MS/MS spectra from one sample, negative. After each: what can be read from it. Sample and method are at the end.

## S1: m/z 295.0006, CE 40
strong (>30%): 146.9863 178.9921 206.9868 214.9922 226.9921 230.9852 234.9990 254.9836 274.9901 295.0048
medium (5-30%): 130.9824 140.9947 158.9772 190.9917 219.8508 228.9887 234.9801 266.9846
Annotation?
Mass differences fit CH2O2 + H2O to 230.9852. Formula: undetermined. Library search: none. The spectrum may be mixed. Elutes at 6.1 min.

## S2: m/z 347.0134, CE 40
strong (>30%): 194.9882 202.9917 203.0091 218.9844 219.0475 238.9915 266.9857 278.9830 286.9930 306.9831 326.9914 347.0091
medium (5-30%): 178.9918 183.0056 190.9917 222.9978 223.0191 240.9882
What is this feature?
Reads as metal adduct ion. Confidence 0.71. The spectrum may be mixed. Elutes at 6.0 min.

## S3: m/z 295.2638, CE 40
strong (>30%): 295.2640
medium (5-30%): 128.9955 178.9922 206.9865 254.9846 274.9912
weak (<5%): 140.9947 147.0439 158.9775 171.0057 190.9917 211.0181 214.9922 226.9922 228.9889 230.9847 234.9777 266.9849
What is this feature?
Likely formula C19H36O2 ([M-H]-, ion C19H35O2-). The spectrum may be mixed. Elutes at 6.0 min.

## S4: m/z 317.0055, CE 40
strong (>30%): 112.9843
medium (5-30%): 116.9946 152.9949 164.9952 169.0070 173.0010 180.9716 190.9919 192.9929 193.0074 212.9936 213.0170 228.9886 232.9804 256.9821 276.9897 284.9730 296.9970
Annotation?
Formula: undetermined. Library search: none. The spectrum may be mixed. Elutes at 6.0 min.

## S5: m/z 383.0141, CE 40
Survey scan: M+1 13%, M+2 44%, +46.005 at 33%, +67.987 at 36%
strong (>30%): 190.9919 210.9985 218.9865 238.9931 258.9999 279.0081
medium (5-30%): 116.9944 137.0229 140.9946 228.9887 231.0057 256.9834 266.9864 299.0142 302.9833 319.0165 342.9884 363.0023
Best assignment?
Ranked ion formulas (unconfirmed): C12H16ClN2O6S2-, score 0.17. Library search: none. Elutes at 6.0 min.

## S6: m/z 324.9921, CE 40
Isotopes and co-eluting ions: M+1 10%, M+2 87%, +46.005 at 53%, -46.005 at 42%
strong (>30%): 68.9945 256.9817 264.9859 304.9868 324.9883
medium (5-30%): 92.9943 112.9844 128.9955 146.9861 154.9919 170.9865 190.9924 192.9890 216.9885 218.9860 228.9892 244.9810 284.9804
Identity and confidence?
Reads as metal adduct ion. Confidence 0.73. Elutes at 6.1 min.

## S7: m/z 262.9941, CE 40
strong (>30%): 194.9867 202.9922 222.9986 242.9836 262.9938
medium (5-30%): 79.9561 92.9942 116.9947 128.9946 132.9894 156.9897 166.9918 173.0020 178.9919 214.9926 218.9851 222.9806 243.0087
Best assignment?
Ion formula probably C8H2F7O2-. A better scan would help confirm this. Confidence 0.89. The spectrum may be mixed. Elutes at 6.1 min.
Peak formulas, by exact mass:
- 92.9942: C3F3-
- 116.9947: C5F3-
- 132.9894: C5F3O-
- 202.9922: C6HF6O- (C2HFO lost)
- 262.9938: C8H2F7O2- (precursor)

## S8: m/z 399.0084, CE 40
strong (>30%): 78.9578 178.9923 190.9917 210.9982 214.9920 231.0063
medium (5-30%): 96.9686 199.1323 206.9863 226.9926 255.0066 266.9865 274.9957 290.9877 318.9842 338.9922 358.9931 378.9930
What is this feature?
Ranked ion formulas (unconfirmed): C11H16N2O8PS2-, score 0.35. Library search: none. The spectrum may be mixed. Elutes at 6.1 min.

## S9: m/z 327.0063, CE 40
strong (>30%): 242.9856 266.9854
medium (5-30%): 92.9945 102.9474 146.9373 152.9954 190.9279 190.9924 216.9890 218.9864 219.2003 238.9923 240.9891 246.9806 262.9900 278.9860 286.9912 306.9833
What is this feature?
Reads as metal adduct ion. Confidence 0.61. The spectrum may be mixed. Elutes at 6.0 min.

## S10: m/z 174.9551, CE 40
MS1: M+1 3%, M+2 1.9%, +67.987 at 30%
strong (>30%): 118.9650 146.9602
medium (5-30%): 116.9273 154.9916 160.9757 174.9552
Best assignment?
Likely calcium adduct ion: CaC3H3O6-. Confidence 0.89. Elutes at 6.0 min.

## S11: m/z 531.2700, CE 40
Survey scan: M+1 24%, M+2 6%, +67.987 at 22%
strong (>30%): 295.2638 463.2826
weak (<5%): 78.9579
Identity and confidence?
Likely formula C23H45O7P ([M-H+HCOONa]-, ion C24H45NaO9P-). This ion alone may not settle the call. Confidence 0.72. Elutes at 6.0 min.
Peak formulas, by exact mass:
- 295.2638: C19H35O2-
- 463.2826: C23H44O7P- (CHNaO2 lost)

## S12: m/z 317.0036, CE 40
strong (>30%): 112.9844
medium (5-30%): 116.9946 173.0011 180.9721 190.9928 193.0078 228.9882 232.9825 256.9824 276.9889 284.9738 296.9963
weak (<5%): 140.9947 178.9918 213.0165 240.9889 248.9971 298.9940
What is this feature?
Formula: undetermined. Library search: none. The spectrum may be mixed. Elutes at 6.0 min.

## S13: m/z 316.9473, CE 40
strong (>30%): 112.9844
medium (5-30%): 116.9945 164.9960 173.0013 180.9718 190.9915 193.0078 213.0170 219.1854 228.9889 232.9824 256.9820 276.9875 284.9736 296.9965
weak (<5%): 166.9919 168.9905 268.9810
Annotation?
Likely salt cluster ion: C5HO6F6Na2-. Confidence 0.86. The spectrum may be mixed. Elutes at 6.0 min.

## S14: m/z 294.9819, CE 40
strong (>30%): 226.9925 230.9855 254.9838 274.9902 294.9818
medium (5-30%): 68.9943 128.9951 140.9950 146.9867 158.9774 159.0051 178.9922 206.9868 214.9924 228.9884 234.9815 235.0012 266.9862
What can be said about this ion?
Ion formula probably C6H3F7NaO4-. This ion alone may not settle the call. Confidence 0.59. The spectrum may be mixed. Elutes at 6.0 min.
Peak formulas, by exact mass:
- 146.9867: C3H2F2NaO3-
- 178.9922: C4HF6O-
- 206.9868: C5HF6O2- (CH2FNaO2 lost)
- 214.9924: C4H2F7O2- (C2HNaO2 lost)
- 226.9925: C5H2F7O2- (CHNaO2 lost)
- 228.9884: C5H3F5NaO3- (CF2O lost)
- 230.9855: C5H2F6NaO2- (CHFO2 lost)
- 234.9815: C6HF6O3- (H2FNaO lost)
- 266.9862: C5H3F7NaO3- (CO lost)
- 294.9818: C6H3F7NaO4- (precursor)

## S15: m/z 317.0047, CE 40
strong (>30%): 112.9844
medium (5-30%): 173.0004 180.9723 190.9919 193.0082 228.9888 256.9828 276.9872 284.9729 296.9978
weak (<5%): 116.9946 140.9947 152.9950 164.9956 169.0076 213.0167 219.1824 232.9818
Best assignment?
Formula: undetermined. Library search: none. The spectrum may be mixed. Elutes at 6.0 min.

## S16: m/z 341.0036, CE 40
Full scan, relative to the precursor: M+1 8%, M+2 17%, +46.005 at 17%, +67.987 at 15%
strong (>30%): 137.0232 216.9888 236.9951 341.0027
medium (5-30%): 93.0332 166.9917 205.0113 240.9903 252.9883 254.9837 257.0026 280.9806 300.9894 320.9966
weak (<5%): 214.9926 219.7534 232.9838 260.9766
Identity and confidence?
Mass differences fit HF to 320.9966, C2H4O2 to 280.9806. Formula: undetermined. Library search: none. Elutes at 6.0 min.

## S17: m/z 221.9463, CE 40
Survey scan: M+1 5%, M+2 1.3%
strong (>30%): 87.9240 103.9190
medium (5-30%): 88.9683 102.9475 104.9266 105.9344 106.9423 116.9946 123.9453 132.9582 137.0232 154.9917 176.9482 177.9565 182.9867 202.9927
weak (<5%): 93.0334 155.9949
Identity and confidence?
Reads as inorganic or metal-containing ion. Confidence 0.80. Elutes at 6.0 min.

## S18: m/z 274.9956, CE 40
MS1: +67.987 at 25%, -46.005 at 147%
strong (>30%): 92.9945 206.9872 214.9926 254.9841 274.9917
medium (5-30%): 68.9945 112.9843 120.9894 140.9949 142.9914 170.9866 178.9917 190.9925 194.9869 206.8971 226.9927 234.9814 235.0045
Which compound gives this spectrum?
Ion formula probably C9H2F7O2-. Confidence 0.63. Elutes at 6.0 min.
Peak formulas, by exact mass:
- 68.9945: CF3-
- 92.9945: C3F3-
- 112.9843: C2F3O2-
- 120.9894: C4F3O-
- 274.9917: C9H2F7O2- (precursor)

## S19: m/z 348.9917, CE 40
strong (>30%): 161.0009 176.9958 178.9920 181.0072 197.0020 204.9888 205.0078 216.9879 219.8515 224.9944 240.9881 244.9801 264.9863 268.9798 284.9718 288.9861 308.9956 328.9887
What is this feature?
Ranked ion formulas (unconfirmed): C9H9N4O7S2-, score 0.15. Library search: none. The spectrum may be mixed. Elutes at 6.0 min.

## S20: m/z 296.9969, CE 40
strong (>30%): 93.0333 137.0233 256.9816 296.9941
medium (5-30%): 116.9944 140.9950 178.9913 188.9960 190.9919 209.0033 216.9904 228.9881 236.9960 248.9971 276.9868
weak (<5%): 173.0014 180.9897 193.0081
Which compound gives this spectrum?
Composition C8H4F3N2O7-; not identified further. This ion alone may not settle the call. The spectrum may be mixed. Elutes at 6.0 min.

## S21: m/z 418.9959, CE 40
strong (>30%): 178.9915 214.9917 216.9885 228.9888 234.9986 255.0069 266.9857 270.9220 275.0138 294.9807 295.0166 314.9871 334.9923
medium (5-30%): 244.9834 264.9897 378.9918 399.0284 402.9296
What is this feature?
Ranked ion formulas (unconfirmed): C12H11N4O9S2-, score 0.10. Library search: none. The spectrum may be mixed. Elutes at 6.1 min.

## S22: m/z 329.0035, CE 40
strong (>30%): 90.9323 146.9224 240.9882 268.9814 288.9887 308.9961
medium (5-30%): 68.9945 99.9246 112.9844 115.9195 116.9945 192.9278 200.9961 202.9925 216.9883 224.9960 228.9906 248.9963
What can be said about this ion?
Mass differences fit HF to 308.9961, C2H4O2 to 268.9814. Formula: undetermined. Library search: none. The spectrum may be mixed. Elutes at 6.1 min.

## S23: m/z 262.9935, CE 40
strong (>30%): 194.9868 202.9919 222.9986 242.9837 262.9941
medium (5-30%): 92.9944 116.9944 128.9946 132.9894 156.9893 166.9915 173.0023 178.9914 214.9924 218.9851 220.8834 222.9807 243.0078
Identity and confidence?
Ion formula probably C8H2F7O2-. A better scan would help confirm this. Confidence 0.89. The spectrum may be mixed. Elutes at 6.1 min.
Peak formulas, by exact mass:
- 92.9944: C3F3-
- 116.9944: C5F3-
- 132.9894: C5F3O-
- 166.9915: C6F5- (C2H2F2O2 lost)
- 173.0023: C5H2F5O- (C3F2O lost)
- 178.9914: C7F5- (CH2F2O2 lost)
- 202.9919: C6HF6O- (C2HFO lost)
- 262.9941: C8H2F7O2- (precursor)

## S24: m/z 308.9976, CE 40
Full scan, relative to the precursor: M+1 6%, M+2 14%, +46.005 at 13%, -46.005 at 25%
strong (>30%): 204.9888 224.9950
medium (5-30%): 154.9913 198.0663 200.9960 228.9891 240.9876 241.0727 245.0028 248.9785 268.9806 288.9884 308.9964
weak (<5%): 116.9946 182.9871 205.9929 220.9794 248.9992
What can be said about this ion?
Ion formula probably C12H3F6O3-. A better scan would help confirm this. Confidence 0.74. Elutes at 6.0 min.

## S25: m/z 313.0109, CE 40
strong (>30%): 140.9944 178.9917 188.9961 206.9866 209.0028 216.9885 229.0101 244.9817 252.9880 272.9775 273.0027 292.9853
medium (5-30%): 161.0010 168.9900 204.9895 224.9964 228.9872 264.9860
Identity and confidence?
Reads as metal adduct ion. Confidence 0.51. The spectrum may be mixed. Elutes at 6.1 min.

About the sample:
Organism: Edwardsiella tarda
Mass spectrometer: Agilent 6470A
Sample metadata: strain: ATCC 15947; treatment: control (no arginine); time: 5 h; medium: M9 minimal medium; material: Bacterial cells; chromatography: Normal phase; Agilent ZORBAX Eclipse Plus C18 (100 x 2.1 mm, 3.5 µm)
Data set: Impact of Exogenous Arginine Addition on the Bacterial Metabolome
